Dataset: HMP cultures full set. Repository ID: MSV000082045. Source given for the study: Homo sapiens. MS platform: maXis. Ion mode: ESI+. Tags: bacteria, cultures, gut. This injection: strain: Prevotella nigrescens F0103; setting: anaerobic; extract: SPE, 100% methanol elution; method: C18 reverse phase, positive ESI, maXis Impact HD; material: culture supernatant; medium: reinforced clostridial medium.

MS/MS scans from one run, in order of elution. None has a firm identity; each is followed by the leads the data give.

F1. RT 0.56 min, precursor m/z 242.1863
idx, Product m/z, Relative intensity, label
1, 242.1870, 999, C12H24N3O2+ (precursor)
2, 226.1606, 77, 
3, 225.1596, 574, C12H21N2O2+
4, 197.1637, 95, C11H21N2O+
5, 197.1310, 64, 
6, 181.0985, 89, 
7, 169.0978, 72, C8H13N2O2+
8, 152.1437, 90, C10H18N+
9, 141.1015, 180, C7H13N2O+
10, 125.0694, 55, 
11, 113.1075, 90, C6H13N2+
12, 86.0959, 92, C5H12N+
13, 85.0393, 69, C3H5N2O+
14, 84.0820, 51, 
Result: C12H24N3O2+; most likely C12H23N3O2 as [M+H]+. No structure assigned. (p = 0.70).
Ranked candidates for C12H23N3O2 [M+H]+: 3-(4-aminobutyl)-6-(2-methylpropyl)piperazine-2,5-dione, CC(C)CC1NC(=O)C(CCCCN)NC1=O 40% | 3-(4-aminobutyl)-6-[(2S)-butan-2-yl]piperazine-2,5-dione, CCC(C)C1NC(=O)C(CCCCN)NC1=O (in silico) 10% | something else 50%

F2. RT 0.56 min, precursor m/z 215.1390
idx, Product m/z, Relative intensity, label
1, 215.1382, 671, C10H19N2O3+ (precursor)
2, 197.0945, 69, 
3, 187.1325, 65, 
4, 186.0923, 51, 
5, 185.0957, 66, 
6, 180.0597, 57, 
7, 142.0689, 53, 
8, 127.0868, 50, C6H11N2O+
9, 125.0688, 59, 
10, 123.0714, 72, 
11, 117.0728, 68, 
12, 116.0694, 999, C5H10NO2+
13, 99.0859, 77, 
14, 86.0953, 104, C5H12N+
Result: C10H19N2O3+; most likely C10H18N2O3 as [M+H]+. No structure assigned. Likely class: Carboxylic acids and derivatives. (p = 0.85)

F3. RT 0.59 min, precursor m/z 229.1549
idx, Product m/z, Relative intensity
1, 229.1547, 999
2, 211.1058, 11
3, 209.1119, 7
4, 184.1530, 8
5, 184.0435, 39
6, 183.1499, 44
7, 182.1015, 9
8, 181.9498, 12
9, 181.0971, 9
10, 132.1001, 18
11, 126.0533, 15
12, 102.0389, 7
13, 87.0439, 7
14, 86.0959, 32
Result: Composition C11H21N2O3+; not identified further. A better scan would help confirm this.

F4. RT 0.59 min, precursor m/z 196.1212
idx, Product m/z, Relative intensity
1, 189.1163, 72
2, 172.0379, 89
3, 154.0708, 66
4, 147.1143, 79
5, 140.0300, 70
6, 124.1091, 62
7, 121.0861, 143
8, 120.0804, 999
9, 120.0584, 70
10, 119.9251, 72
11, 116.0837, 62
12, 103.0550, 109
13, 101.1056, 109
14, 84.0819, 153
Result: No formula scored well. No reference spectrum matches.

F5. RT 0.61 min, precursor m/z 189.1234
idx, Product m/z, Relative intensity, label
1, 189.1229, 362, C8H17N2O3+ (precursor)
2, 171.1150, 152, 
3, 152.0137, 82, 
4, 150.0572, 82, 
5, 149.0447, 104, 
6, 146.9598, 73, 
7, 144.1280, 88, 
8, 143.1181, 664, C7H15N2O+
9, 134.1056, 91, 
10, 133.1028, 137, 
11, 132.0995, 609, 
12, 120.9638, 79, 
13, 118.9569, 73, 
14, 86.0960, 999, C5H12N+
Result: Tentatively Gly-Leu, CC(C)CC(NC(=O)CN)C(=O)O or a related isomer (C8H16N2O3, [M+H]+). Likely class: Carboxylic acids and derivatives. A better scan would help confirm this. (p = 0.55).
Ranked candidates for C8H16N2O3 [M+H]+: Gly-Leu, CC(C)CC(NC(=O)CN)C(=O)O 55% | Gly-Ile, CCC(C)C(NC(=O)CN)C(=O)O 6% | something else 39%

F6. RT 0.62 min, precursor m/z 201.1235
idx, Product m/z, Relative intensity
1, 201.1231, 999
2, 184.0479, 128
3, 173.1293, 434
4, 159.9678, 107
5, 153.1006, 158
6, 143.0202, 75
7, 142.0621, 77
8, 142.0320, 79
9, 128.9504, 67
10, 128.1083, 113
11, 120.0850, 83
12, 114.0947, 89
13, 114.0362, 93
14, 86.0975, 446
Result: Ion formula probably C9H17N2O3+.

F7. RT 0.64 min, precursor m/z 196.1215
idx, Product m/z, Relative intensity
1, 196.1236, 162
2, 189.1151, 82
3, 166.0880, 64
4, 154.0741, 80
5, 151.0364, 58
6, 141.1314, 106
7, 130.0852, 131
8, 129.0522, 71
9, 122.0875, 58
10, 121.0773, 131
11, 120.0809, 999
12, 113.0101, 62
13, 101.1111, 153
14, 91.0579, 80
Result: No formula scored well. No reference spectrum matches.

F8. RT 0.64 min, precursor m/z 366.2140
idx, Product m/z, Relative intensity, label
1, 366.2133, 189, C17H28N5O4+ (precursor)
2, 252.1484, 133, C16H18N3+
3, 251.1511, 999, 
4, 224.1563, 62, 
5, 223.1553, 638, C11H19N4O+
6, 178.1309, 256, 
7, 143.0764, 57, 
8, 128.0348, 58, C5H6NO3+
9, 127.0883, 58, 
10, 111.0797, 57, C7H11O+
11, 110.0717, 509, C5H8N3+
12, 95.0590, 105, C5H7N2+
13, 86.0979, 109, 
14, 83.0552, 54, 
Result: Tentatively CC(C)CC(NC(=O)C(N)Cc1cnc[nH]1)C(=O)N1CCCC1C(=O)O or a related isomer (C17H27N5O4, [M+H]+). Likely class: Carboxylic acids and derivatives. (p = 0.52).
Ranked candidates for C17H27N5O4 [M+H]+: CC(C)CC(NC(=O)C(N)Cc1cnc[nH]1)C(=O)N1CCCC1C(=O)O 44% | CCC(C)C(NC(=O)C(N)Cc1cnc[nH]1)C(=O)N1CCCC1C(=O)O 16% | something else 40%
